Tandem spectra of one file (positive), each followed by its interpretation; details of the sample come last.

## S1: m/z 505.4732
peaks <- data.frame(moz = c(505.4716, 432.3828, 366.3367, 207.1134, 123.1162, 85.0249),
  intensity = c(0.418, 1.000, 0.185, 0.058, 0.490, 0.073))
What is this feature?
Likely formula C32H60N2O2 ([M+H]+, ion C32H61N2O2+). Elutes at 16.2 min.
Possible structures for C32H60N2O2 [M+H]+ (probability): 12% CCCCCCCCCCCCCCCCCCCC1CC(=O)N(C2CC(C)(C)NC(C)(C)C2)C1=O (in silico) | 3% CCCCCCCCCCCCCCCCCCC1CCC(=O)N(C2CC(C)(C)NC(C)(C)C2)C1=O (in silico) | 85% not listed
Fragment ions: 505.4716 C32H61N2O2+ (precursor) | 432.3828 C28H50NO2+ (loss of C4H11N) | 123.1162 C9H15+

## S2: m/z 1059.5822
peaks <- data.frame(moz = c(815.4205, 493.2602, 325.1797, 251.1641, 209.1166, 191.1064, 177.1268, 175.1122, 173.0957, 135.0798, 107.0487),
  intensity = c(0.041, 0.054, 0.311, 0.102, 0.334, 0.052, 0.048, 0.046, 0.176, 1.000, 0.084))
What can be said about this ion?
Fragments with one fitting formula: 135.0798 C9H11O+, 107.0487 C7H7O+. Elutes at 16.2 min.

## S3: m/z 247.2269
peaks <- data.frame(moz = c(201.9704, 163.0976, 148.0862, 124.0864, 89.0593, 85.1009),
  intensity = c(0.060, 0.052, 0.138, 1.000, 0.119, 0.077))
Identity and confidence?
Fragments with one fitting formula: 89.0593 C4H9O2+, 85.1009 C6H13+. Elutes at 16.2 min.

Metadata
Organism or sample type: Sorghum bicolor
Instrument: Orbitrap Fusion
This injection: material: root; strain: accession PI29; method: HSS T3 reversed-phase LC, positive ESI, Orbitrap Fusion
Dataset: Sorghum Root Metabolomics
